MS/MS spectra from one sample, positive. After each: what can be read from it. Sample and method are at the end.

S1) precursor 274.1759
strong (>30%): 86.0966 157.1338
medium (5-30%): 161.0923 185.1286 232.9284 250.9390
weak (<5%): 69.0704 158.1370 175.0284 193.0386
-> C12H24N3O4+; most likely C12H23N3O4 as [M+H]+. No structure assigned. Class: Polypeptides. Retention 32 s.
Possible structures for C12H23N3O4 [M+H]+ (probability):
- Leu-Ala-Ala, CC(C)CC(N)C(=O)NC(C)C(=O)NC(C)C(=O)O (27%)
- Ile-Ala-Ala, CCC(C)C(N)C(=O)NC(C)C(=O)NC(C)C(=O)O (11%)
- Ala-Ile-Ala, CCC(C)C(NC(=O)C(C)N)C(=O)NC(C)C(=O)O (6%)
- Ala-Leu-Ala, CC(C)CC(NC(=O)C(C)N)C(=O)NC(C)C(=O)O (4%)
- not listed (52%)

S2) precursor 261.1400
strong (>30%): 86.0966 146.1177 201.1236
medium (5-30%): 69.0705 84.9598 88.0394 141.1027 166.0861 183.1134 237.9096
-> Fragments with one fitting formula: 146.1177 C7H16NO2+, 141.1027 C7H13N2O+, 88.0394 C3H6NO2+, 86.0966 C5H12N+, 69.0705 C5H9+. Possible markers: 86.0966 (leucine or isoleucine immonium). No confident formula. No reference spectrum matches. Retention 99 s.

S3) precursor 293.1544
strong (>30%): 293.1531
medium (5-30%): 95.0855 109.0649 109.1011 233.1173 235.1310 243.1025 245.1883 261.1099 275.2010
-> C15H26NaO2S+; most likely C15H26O2S as [M+Na]+. No structure assigned. This ion alone may not settle the call. Retention 170 s.

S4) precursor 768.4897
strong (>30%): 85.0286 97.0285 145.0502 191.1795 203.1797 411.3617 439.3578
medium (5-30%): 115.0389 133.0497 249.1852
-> C41H70NO12+; most likely C41H66O12 as [M+NH4]+. No structure assigned. Class: Prenol lipids. Retention 228 s.
Possible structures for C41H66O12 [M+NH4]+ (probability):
- Saponin PE, CC1(C)CCC2(C(=O)O)CCC3(C)C(=CCC4C5(C)CCC(OC6OCC(O)C(O)C6OC6OC(CO)C(O)C(O)C6O)C(C)(C)C5CCC43C)C2C1 (10%)
- CC1(C)CCC2(C(=O)OC3OC(CO)C(O)C(O)C3O)CCC3(C)C(=CCC4C5(C)CCC(OC6OC(CO)C(O)C6O)C(C)(C)C5CCC43C)C2C1 (in silico) (7%)
- CC1(C)CCC2(C(=O)OC3OC(COC4OCC(O)C(O)C4O)C(O)C(O)C3O)CCC3(C)C(=CCC4C5(C)CCC(O)C(C)(C)C5CCC43C)C2C1 (5%)
- CC1(C)CCC2(C(=O)O)CCC3(C)C(=CCC4C5(C)CCC(OC6OC(COC7OC(CO)C(O)C7O)C(O)C(O)C6O)C(C)(C)C5CCC43C)C2C1 (5%)
- CC1(C)CCC2(C(=O)O)CCC3(C)C(=CCC4C5(C)CCC(OC6OC(COC7OC(CO)C(O)C(O)C7O)C(O)C6O)C(C)(C)C5CCC43C)C2C1 (4%)
- not listed (69%)

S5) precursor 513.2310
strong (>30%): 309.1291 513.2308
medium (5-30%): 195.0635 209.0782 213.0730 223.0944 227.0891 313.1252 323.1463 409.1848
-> C23H38NaO11+; most likely C23H38O11 as [M+Na]+. No structure assigned. Retention 229 s.

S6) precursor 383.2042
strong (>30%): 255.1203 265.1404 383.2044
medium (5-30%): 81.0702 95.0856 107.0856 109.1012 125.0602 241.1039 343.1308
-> Ion formula probably C18H32NaO7+. A better scan would help confirm this. Retention 242 s.

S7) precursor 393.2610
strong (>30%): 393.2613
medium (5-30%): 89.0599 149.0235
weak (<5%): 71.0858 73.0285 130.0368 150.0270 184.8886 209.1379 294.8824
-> Ion formula probably C21H38NaO5+. This ion alone may not settle the call. Retention 322 s.

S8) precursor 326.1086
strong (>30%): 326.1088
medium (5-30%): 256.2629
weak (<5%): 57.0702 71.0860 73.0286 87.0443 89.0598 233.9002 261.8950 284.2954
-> Fragments with one fitting formula: 89.0598 C4H9O2+, 87.0443 C4H7O2+, 73.0286 C3H5O2+, 71.0860 C5H11+, 57.0702 C4H9+. No confident formula. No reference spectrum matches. Retention 355 s.

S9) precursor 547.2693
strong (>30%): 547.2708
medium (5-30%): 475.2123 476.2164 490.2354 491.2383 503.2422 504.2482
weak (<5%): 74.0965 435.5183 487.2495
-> Neutral losses: C2H4O2 to 487.2495. Fragments with one fitting formula: 74.0965 C4H12N+. No confident formula. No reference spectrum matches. Retention 364 s.

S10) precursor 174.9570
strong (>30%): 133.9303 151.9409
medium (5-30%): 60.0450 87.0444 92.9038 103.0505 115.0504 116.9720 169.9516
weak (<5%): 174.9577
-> Likely inorganic or metal-containing ion. Retention 401 s.

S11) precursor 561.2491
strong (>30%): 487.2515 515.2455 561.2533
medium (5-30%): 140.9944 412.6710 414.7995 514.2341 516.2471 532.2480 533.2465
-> Neutral losses: CH2O2 to 515.2455. Ion formula probably C34H33N4O4+. Retention 412 s.

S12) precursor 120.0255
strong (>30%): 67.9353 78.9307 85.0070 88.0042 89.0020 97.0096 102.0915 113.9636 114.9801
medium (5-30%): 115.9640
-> No confident formula. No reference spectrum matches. Retention 495 s.

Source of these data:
Source given for the study: environmental samples
Instrument: Q Exactive
Preparation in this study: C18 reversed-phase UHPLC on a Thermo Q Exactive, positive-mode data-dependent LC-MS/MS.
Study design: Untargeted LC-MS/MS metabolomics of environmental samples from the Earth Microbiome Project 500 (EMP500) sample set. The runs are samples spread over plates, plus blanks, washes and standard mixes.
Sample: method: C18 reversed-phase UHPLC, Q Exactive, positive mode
Study: EMP 500 Metabolomics
Repository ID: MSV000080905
